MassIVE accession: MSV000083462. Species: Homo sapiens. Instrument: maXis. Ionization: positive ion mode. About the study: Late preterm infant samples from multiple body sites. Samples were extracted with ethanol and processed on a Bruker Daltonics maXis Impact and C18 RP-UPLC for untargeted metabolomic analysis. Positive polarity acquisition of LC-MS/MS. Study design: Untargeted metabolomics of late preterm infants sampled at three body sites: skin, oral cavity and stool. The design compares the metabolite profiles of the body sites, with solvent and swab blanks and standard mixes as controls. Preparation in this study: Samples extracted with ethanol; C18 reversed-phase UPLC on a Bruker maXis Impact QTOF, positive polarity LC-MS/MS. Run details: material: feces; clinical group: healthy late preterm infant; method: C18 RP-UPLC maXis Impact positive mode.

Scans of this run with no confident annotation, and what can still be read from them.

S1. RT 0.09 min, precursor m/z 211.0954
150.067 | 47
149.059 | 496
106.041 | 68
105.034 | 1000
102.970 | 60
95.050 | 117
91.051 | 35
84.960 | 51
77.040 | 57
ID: [M+H]+ of C11H14O4, probably 2-(2-Hydroxyethoxy)ethyl benzoate, O=C(OCCOCCO)c1ccccc1.
Structure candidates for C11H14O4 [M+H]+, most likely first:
2-(2-Hydroxyethoxy)ethyl benzoate, O=C(OCCOCCO)c1ccccc1 (0.74)
something else (0.26)
Fragment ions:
149.059 C9H9O2+ (C2H6O2 lost)
105.034 C7H5O+ benzoyl
95.050 C6H7O+ (C5H8O3 lost)
77.040 C6H5+ phenyl

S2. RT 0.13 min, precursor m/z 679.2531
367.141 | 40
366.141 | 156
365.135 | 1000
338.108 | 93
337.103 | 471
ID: Formula candidates: C40H39O10+ (100% of fragment height).

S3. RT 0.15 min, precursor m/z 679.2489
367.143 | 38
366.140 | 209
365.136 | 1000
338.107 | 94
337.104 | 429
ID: Formula candidates: C29H43O18+ (95% of fragment height).

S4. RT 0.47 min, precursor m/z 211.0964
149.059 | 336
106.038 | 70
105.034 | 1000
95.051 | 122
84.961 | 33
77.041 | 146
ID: [M+H]+ of C11H14O4, probably 2-(2-Hydroxyethoxy)ethyl benzoate, O=C(OCCOCCO)c1ccccc1. Likely class: Benzene and substituted derivatives.
Structure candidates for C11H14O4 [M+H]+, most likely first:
2-(2-Hydroxyethoxy)ethyl benzoate, O=C(OCCOCCO)c1ccccc1 (0.73)
something else (0.27)
Fragment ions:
149.059 C9H9O2+ (C2H6O2 lost)
105.034 C7H5O+ benzoyl
95.051 C6H7O+ (C5H8O3 lost)
77.041 C6H5+ phenyl

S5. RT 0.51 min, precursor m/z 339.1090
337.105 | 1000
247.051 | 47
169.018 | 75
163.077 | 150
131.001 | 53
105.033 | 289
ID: Tentatively Diethylene glycol dibenzoate, O=C(OCCOCCOC(=O)c1ccccc1)c1ccccc1 (C18H18O5, [M+Na]+). The selected precursor is its M+2 isotope peak.

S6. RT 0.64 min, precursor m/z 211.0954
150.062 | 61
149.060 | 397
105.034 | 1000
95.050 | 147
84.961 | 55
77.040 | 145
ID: Tentatively 2-(2-Hydroxyethoxy)ethyl benzoate, O=C(OCCOCCO)c1ccccc1 (C11H14O4, [M+H]+). This scan alone may not settle the call.
Structure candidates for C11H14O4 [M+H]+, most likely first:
2-(2-Hydroxyethoxy)ethyl benzoate, O=C(OCCOCCO)c1ccccc1 (0.54)
something else (0.46)
Fragment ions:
149.060 C9H9O2+ (C2H6O2 lost)
105.034 C7H5O+ (C4H10O3 lost)
95.050 C6H7O+ (C5H8O3 lost)
77.040 C6H5+ (C5H10O4 lost)

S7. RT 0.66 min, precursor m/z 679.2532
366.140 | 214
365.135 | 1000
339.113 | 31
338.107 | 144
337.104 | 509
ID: Formula candidates: C40H39O10+ (100% of fragment height).

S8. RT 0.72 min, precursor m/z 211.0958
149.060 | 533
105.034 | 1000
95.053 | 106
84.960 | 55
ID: [M+H]+ of C11H14O4, probably 2-(2-Hydroxyethoxy)ethyl benzoate, O=C(OCCOCCO)c1ccccc1.
Structure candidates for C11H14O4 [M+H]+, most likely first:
2-(2-Hydroxyethoxy)ethyl benzoate, O=C(OCCOCCO)c1ccccc1 (0.81)
something else (0.19)
Fragment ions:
149.060 C9H9O2+ (C2H6O2 lost)
105.034 C7H5O+ benzoyl

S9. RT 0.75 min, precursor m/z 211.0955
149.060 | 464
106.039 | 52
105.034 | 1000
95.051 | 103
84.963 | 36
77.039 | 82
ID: [M+H]+ of C11H14O4, probably 2-(2-Hydroxyethoxy)ethyl benzoate, O=C(OCCOCCO)c1ccccc1.
Structure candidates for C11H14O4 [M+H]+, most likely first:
2-(2-Hydroxyethoxy)ethyl benzoate, O=C(OCCOCCO)c1ccccc1 (0.74)
something else (0.26)
Fragment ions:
149.060 C9H9O2+ (C2H6O2 lost)
105.034 C7H5O+ benzoyl
95.051 C6H7O+ (C5H8O3 lost)
77.039 C6H5+ phenyl

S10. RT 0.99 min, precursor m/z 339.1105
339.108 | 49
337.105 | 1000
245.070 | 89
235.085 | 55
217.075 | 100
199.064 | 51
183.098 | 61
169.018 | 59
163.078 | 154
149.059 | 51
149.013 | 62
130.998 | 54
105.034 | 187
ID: Tentatively Diethylene glycol dibenzoate, O=C(OCCOCCOC(=O)c1ccccc1)c1ccccc1 (C18H18O5, [M+Na]+). The selected precursor is its M+2 isotope peak.

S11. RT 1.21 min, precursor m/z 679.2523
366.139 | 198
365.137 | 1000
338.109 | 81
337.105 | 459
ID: Formula candidates: C40H39O10+ (95% of fragment height).

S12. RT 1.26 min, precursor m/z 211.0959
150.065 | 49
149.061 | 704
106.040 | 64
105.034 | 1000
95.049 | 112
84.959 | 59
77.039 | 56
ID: [M+H]+ of C11H14O4, probably 2-(2-Hydroxyethoxy)ethyl benzoate, O=C(OCCOCCO)c1ccccc1.
Structure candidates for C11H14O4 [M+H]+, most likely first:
2-(2-Hydroxyethoxy)ethyl benzoate, O=C(OCCOCCO)c1ccccc1 (0.75)
something else (0.25)
Fragment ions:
149.061 C9H9O2+ (C2H6O2 lost)
105.034 C7H5O+ benzoyl
95.049 C6H7O+ (C5H8O3 lost)
77.039 C6H5+ phenyl

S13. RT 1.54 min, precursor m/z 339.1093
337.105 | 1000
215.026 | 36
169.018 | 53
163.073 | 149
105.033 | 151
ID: Tentatively Diethylene glycol dibenzoate, O=C(OCCOCCOC(=O)c1ccccc1)c1ccccc1 (C18H18O5, [M+Na]+). The selected precursor is its M+2 isotope peak.

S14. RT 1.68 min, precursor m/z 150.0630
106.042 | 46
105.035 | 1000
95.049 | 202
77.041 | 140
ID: Ion formula C9H9O2+; adduct and structure open. The selected precursor is its M+1 isotope peak.

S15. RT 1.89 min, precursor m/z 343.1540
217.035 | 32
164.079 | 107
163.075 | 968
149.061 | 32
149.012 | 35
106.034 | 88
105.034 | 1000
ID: Tentatively Di(propylene glycol) dibenzoate, CC(COCC(C)OC(=O)c1ccccc1)OC(=O)c1ccccc1 (C20H22O5, [M+H]+).
Structure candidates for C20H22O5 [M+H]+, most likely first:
Di(propylene glycol) dibenzoate, CC(COCC(C)OC(=O)c1ccccc1)OC(=O)c1ccccc1 (0.61)
2-(2-benzoyloxypropoxy)propyl benzoate, CC(COC(=O)c1ccccc1)OCC(C)OC(=O)c1ccccc1 (0.11)
3-(3-benzoyloxypropoxy)propyl benzoate, O=C(OCCCOCCCOC(=O)c1ccccc1)c1ccccc1 (0.10)
2-(1-benzoyloxypropan-2-yloxy)propyl benzoate, CC(COC(=O)c1ccccc1)OC(C)COC(=O)c1ccccc1 (0.09)
something else (0.09)
Fragment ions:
163.075 C10H11O2+ (C10H12O3 lost)
105.034 C7H5O+

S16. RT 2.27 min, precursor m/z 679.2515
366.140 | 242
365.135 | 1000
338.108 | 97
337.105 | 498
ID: Formula candidates: C40H39O10+ (100% of fragment height).

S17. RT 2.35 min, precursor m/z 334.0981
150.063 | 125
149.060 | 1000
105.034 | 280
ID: No annotation.

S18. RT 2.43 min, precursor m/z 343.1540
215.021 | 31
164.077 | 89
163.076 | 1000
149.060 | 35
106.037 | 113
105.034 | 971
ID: Tentatively Di(propylene glycol) dibenzoate, CC(COCC(C)OC(=O)c1ccccc1)OC(=O)c1ccccc1 (C20H22O5, [M+H]+).
Structure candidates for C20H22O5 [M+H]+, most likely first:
Di(propylene glycol) dibenzoate, CC(COCC(C)OC(=O)c1ccccc1)OC(=O)c1ccccc1 (0.61)
2-(2-benzoyloxypropoxy)propyl benzoate, CC(COC(=O)c1ccccc1)OCC(C)OC(=O)c1ccccc1 (0.11)
3-(3-benzoyloxypropoxy)propyl benzoate, O=C(OCCCOCCCOC(=O)c1ccccc1)c1ccccc1 (0.10)
2-(1-benzoyloxypropan-2-yloxy)propyl benzoate, CC(COC(=O)c1ccccc1)OC(C)COC(=O)c1ccccc1 (0.09)
something else (0.09)
Fragment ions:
163.076 C10H11O2+ (C10H12O3 lost)
105.034 C7H5O+

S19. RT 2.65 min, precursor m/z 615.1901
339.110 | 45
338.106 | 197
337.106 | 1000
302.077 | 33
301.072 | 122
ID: Unknown.

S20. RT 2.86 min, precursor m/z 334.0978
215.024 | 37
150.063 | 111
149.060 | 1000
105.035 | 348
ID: Unknown.

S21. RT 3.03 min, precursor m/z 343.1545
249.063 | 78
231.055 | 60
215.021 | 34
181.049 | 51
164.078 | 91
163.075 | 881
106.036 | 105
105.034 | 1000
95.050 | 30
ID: Tentatively Di(propylene glycol) dibenzoate, CC(COCC(C)OC(=O)c1ccccc1)OC(=O)c1ccccc1 (C20H22O5, [M+H]+).
Structure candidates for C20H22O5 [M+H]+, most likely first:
Di(propylene glycol) dibenzoate, CC(COCC(C)OC(=O)c1ccccc1)OC(=O)c1ccccc1 (0.60)
2-(2-benzoyloxypropoxy)propyl benzoate, CC(COC(=O)c1ccccc1)OCC(C)OC(=O)c1ccccc1 (0.11)
3-(3-benzoyloxypropoxy)propyl benzoate, O=C(OCCCOCCCOC(=O)c1ccccc1)c1ccccc1 (0.10)
2-(1-benzoyloxypropan-2-yloxy)propyl benzoate, CC(COC(=O)c1ccccc1)OC(C)COC(=O)c1ccccc1 (0.09)
something else (0.10)
Fragment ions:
181.049 C9H9O4+ (C11H14O lost)
163.075 C10H11O2+ (C10H12O3 lost)
105.034 C7H5O+

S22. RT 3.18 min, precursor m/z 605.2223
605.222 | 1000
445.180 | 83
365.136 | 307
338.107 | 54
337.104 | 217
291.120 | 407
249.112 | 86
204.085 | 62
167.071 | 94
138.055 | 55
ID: C28H38NaO13+; most likely C28H38O13 as [M+Na]+. No structure assigned. This scan alone may not settle the call.
Fragment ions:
605.222 C28H38NaO13+ precursor
365.136 C20H22NaO5+
337.104 C18H18NaO5+
167.071 C9H11O3+

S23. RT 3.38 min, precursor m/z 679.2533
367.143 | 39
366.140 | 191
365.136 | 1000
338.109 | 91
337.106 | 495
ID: Ion formula probably C38H40NaO10+. Another ion of the same compound would help confirm this.

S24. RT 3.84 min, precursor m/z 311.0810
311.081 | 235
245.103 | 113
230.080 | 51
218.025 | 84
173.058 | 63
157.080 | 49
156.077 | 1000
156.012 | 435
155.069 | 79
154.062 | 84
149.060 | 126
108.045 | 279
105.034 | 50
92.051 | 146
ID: [M+H]+ of C12H14N4O4S, probably Sulfadimethoxine, COc1cc(NS(=O)(=O)c2ccc(N)cc2)nc(OC)n1.
Structure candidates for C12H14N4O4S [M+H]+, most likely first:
Sulfadimethoxine, COc1cc(NS(=O)(=O)c2ccc(N)cc2)nc(OC)n1 (0.79)
sulphamoprine, COc1cc(OC)nc(NS(=O)(=O)c2ccc(N)cc2)n1 (0.09)
Sulfadoxine, COc1ncnc(NS(=O)(=O)c2ccc(N)cc2)c1OC (0.05)
something else (0.07)
Fragment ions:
311.081 C12H15N4O4S+ precursor
245.103 C12H13N4O2+ (H2O2S lost)
218.025 C6H8N3O4S+ (C6H7N lost)
173.058 C6H9N2O4+ (C6H6N2S lost)
156.077 C6H10N3O2+ (C6H5NO2S lost)
156.012 C6H6NO2S+ (C6H9N3O2 lost)
154.062 C6H8N3O2+ (C6H7NO2S lost)
149.060 C9H9O2+ (C3H6N4O2S lost)
108.045 C6H6NO+
105.034 C7H5O+
92.051 C6H6N+

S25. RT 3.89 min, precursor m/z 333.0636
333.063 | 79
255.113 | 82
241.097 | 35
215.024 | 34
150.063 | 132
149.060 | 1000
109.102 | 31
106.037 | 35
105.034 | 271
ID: [M+Na]+ of C12H14N4O4S, probably Sulfadimethoxine, COc1cc(NS(=O)(=O)c2ccc(N)cc2)nc(OC)n1. Another ion of the same compound would help confirm this.
Fragment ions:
333.063 C12H14N4NaO4S+ precursor
149.060 C9H9O2+ (C3H5N4NaO2S lost)
105.034 C7H5O+

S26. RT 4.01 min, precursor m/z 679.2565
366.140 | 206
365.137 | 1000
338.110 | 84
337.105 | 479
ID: Formula candidates: C33H43O15+ (96% of fragment height).

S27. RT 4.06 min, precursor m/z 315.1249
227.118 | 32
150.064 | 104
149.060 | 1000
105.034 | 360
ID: Likely Diethylene glycol dibenzoate, O=C(OCCOCCOC(=O)c1ccccc1)c1ccccc1 or a close isomer (C18H18O5, [M+H]+).
Structure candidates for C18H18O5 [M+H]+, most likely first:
Diethylene glycol dibenzoate, O=C(OCCOCCOC(=O)c1ccccc1)c1ccccc1 (0.48)
something else (0.52)
Fragment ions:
149.060 C9H9O2+ (C9H10O3 lost)
105.034 C7H5O+

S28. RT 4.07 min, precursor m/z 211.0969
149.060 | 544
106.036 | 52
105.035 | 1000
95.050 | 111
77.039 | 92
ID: Tentatively 2-(2-Hydroxyethoxy)ethyl benzoate, O=C(OCCOCCO)c1ccccc1 or a related isomer (C11H14O4, [M+H]+). Likely class: Benzene and substituted derivatives.
Structure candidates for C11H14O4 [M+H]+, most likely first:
2-(2-Hydroxyethoxy)ethyl benzoate, O=C(OCCOCCO)c1ccccc1 (0.41)
something else (0.59)
Fragment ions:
149.060 C9H9O2+ (C2H6O2 lost)
105.035 C7H5O+ (C4H10O3 lost)
95.050 C6H7O+ (C5H8O3 lost)
77.039 C6H5+ (C5H10O4 lost)

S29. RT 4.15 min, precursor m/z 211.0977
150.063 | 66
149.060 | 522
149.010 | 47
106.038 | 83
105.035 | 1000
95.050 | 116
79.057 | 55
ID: [M+H]+ of C11H14O4, probably 2-(2-Hydroxyethoxy)ethyl benzoate, O=C(OCCOCCO)c1ccccc1.
Structure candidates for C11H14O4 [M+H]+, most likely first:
2-(2-Hydroxyethoxy)ethyl benzoate, O=C(OCCOCCO)c1ccccc1 (0.75)
something else (0.25)
Fragment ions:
149.060 C9H9O2+ (C2H6O2 lost)
105.035 C7H5O+ benzoyl
95.050 C6H7O+ (C5H8O3 lost)
